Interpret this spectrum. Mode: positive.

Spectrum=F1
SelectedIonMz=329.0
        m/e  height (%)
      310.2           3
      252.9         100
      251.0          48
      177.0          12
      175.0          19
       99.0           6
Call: Likely inorganic or metal-containing ion. tR 2185 s. Energy setting: 35.

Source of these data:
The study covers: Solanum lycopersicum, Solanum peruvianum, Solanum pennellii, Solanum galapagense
Acquired on: LTQ-FT (Thermo Fisher Scientific)
Run details: tissue: fruit; cultivar: LA1589; organism: Solanum pimpinellifolium
Study: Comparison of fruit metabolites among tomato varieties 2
